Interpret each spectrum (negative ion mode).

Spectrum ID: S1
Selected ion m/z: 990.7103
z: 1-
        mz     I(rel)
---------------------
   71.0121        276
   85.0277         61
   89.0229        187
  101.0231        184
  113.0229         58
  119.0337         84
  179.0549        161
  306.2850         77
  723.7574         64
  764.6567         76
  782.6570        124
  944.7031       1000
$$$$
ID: Tentative composition C53H100NO15-. A better scan would help confirm this. Confidence 0.70. tR 13.5 min. Collision energy 40.
Peak assignments: 764.6567 = C50H86NO4-; 944.7031 = C52H98NO13- (CH2O2 lost)

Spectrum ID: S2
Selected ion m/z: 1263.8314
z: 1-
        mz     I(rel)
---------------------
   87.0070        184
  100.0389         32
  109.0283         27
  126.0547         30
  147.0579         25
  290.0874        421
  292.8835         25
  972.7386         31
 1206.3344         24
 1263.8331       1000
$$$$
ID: Ion C65H119N2O21-, likely [M-H]- of C65H120N2O21; structure open. Likely class: Sphingolipids. Confidence 0.90. tR 13.3 min. Collision energy 40.
Chance of each structure for C65H120N2O21 [M-H]-: GM3 d18:1/24:0, CCCCCCCCCCCCCC=CC(O)C(COC1OC(CO)C(OC2OC(CO)C(O)C(OC3(C(=O)O)CC(O)C(NC(C)=O)C(C(O)C(O)CO)O3)C2O)C(O)C1O)NC(=O)CCCCCCCCCCCCCCCCCCCCCCC: 0.28; GM3 d20:1/22:0, CCCCCCCCCCCCCCCC=CC(O)C(COC1OC(CO)C(OC2OC(CO)C(O)C(OC3(C(=O)O)CC(O)C(NC(C)=O)C(C(O)C(O)CO)O3)C2O)C(O)C1O)NC(=O)CCCCCCCCCCCCCCCCCCCCC: 0.10; none of these: 0.62
Peak assignments: 290.0874 = C11H16NO8-; 1263.8331 = C65H119N2O21- (precursor)

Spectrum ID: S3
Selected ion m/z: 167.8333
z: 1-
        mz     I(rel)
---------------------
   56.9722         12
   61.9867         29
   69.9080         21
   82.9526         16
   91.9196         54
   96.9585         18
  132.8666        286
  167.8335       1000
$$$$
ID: Reads as inorganic or metal-containing ion. Confidence 0.80. tR 16.3 min. Collision energy 40.

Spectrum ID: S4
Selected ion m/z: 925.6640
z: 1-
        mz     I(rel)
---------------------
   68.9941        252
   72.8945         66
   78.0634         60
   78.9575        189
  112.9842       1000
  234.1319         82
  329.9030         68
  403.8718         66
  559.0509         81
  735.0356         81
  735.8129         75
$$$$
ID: Tentative composition C49H95N2NaO10P-. This ion alone may not settle the call. tR 13.5 min. Collision energy 40.

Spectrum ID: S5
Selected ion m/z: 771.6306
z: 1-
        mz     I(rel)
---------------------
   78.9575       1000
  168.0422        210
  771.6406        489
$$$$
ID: Tentative composition C44H86N2O6P-. The selected precursor is its M+2 isotope peak. tR 13.5 min. Collision energy 40.

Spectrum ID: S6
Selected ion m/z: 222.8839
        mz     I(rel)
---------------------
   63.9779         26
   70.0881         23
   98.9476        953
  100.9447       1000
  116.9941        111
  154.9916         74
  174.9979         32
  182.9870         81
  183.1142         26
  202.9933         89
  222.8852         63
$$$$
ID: Reads as inorganic or metal-containing ion. Confidence 0.80. tR 15.9 min. Collision energy 40.

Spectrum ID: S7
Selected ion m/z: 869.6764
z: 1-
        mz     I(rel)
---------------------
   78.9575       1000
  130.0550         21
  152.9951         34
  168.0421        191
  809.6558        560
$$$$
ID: Tentative composition C49H94N2O8P-. Some main peaks are unassigned, so the spectrum may be mixed. tR 13.2 min. Collision energy 40.

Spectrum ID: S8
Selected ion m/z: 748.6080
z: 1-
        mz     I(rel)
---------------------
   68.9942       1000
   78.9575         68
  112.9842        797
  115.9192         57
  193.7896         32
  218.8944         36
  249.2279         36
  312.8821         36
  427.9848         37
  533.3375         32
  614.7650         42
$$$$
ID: The ion is C43H81F3NO5-. This ion alone may not settle the call. Some main peaks are unassigned, so the spectrum may be mixed. tR 14.6 min. Collision energy 40.

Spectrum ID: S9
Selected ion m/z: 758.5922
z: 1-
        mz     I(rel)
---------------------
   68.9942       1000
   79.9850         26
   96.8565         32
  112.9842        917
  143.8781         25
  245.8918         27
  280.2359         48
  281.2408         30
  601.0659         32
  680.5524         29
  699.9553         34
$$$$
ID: The ion is C44H81NNaO7-. This ion alone may not settle the call. Some main peaks are unassigned, so the spectrum may be mixed. tR 13.7 min. Collision energy 40.

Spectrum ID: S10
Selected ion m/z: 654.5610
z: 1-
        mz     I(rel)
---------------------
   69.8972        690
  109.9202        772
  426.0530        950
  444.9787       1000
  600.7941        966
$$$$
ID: Reads as inorganic or metal-containing ion. Confidence 0.65. tR 13.8 min. Collision energy 40.

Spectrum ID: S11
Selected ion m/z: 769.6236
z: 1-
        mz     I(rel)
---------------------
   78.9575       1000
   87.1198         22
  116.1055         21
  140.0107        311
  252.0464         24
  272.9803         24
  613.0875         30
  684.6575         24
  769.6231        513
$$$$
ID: Tentative composition C44H86N2O6P-. A better scan would help confirm this. Some main peaks are unassigned, so the spectrum may be mixed. tR 13.6 min. Collision energy 40.

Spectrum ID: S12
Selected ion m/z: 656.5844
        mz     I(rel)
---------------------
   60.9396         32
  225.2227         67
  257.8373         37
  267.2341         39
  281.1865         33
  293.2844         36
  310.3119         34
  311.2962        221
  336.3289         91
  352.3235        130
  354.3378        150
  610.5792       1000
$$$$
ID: The ion is C39H78NO6-. tR 13.3 min. Collision energy 40.

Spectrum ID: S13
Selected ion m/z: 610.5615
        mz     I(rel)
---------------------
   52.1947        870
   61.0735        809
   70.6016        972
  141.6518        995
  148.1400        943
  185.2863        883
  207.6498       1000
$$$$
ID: Tentative composition C37H73N2O4-. The selected precursor is its M+1 isotope peak. tR 14.2 min. Collision energy 40.

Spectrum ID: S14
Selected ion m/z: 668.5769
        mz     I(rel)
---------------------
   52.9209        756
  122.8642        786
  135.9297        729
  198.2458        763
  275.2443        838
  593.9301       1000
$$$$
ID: Reads as inorganic or metal-containing ion. Confidence 0.65. tR 14.1 min. Collision energy 40.

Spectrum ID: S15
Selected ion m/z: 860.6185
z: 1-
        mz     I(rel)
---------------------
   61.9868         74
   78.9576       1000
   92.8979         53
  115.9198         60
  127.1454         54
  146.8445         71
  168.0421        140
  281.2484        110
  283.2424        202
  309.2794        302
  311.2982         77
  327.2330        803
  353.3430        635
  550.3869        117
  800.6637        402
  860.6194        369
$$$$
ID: The ion is C50H87NO8P-. Likely class: Glycerophospholipids. Confidence 0.91. tR 13.9 min. Collision energy 40.
Peak assignments: 168.0421 = C4H11NO4P-; 281.2484 = C18H33O2-; 283.2424 = C21H31-; 309.2794 = C20H37O2-; 327.2330 = C22H31O2-; 353.3430 = C23H45O2-; 550.3869 = C28H57NO7P-; 860.6194 = C50H87NO8P- (precursor)

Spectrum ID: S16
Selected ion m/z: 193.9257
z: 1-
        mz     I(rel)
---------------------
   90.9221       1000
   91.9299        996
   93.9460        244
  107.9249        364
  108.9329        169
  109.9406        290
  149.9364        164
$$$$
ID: Reads as inorganic or metal-containing ion. Confidence 0.80. tR 15.2 min. Collision energy 40.

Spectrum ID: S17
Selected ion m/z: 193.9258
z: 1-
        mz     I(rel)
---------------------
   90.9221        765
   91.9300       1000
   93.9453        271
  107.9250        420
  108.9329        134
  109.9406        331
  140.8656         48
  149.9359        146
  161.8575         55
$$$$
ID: Reads as inorganic or metal-containing ion. Confidence 0.80. tR 13.6 min. Collision energy 40.

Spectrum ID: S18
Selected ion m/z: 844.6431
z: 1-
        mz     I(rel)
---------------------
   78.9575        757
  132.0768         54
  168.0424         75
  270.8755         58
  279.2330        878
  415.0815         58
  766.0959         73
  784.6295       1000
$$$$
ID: Tentative composition C47H91NO9P-. tR 13.5 min. Collision energy 40.

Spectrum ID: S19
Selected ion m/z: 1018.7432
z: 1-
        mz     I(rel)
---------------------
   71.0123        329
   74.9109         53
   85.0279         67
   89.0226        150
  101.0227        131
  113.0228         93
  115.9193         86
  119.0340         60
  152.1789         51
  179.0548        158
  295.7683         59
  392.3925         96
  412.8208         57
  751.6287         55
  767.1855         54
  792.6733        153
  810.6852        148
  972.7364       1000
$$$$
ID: Tentative composition C55H104NO15-. Likely class: Sphingolipids. Confidence 0.77. tR 14.1 min. Collision energy 40.
Peak assignments: 119.0340 = C4H7O4-; 751.6287 = C42H87O10-; 792.6733 = C48H90NO7-; 972.7364 = C54H102NO13- (CH2O2 lost)

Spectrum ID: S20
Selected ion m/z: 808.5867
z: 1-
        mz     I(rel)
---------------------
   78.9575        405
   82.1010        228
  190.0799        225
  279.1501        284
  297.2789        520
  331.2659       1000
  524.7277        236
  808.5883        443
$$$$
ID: Tentative composition C46H83NO8P-. A better scan would help confirm this. tR 13.3 min. Collision energy 40.

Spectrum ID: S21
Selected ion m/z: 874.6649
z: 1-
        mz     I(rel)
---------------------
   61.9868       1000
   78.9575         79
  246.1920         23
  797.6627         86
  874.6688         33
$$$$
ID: Tentative composition C48H92NO12-. This ion alone may not settle the call. Some main peaks are unassigned, so the spectrum may be mixed. tR 13.5 min. Collision energy 40.

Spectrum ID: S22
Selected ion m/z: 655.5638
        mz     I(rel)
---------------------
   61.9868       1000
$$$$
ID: Tentative composition C38H75N2O6-. This ion alone may not settle the call. Some main peaks are unassigned, so the spectrum may be mixed. tR 13.6 min. Collision energy 40.

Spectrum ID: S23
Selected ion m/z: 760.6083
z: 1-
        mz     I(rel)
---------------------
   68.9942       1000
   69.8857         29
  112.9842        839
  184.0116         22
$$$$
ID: The ion is C44H83NNaO7-. This ion alone may not settle the call. Some main peaks are unassigned, so the spectrum may be mixed. tR 14.2 min. Collision energy 40.

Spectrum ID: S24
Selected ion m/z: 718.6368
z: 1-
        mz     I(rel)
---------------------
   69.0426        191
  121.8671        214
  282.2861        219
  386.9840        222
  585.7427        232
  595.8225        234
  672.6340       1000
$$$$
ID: Tentative composition C45H84NO5-. A better scan would help confirm this. tR 14.3 min. Collision energy 40.

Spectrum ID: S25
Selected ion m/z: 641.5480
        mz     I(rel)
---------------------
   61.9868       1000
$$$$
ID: Reads as inorganic or metal-containing ion. Confidence 0.65. tR 13.3 min. Collision energy 40.

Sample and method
Organism: Mus musculus
Instrument: Thermo Q Exactive Plus Orbitrap
Study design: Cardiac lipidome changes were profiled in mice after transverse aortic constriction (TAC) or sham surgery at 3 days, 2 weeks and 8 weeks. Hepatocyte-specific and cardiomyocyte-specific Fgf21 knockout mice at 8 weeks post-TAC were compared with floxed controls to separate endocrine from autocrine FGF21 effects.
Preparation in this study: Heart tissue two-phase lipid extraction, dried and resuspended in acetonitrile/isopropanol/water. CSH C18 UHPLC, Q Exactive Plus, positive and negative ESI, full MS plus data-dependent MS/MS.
This injection: treatment: transverse aortic constriction; genotype: Fgf21 floxed control (wild type); material: heart; method: negative ion mode, reversed phase C18; time: 2 weeks post-surgery
Project: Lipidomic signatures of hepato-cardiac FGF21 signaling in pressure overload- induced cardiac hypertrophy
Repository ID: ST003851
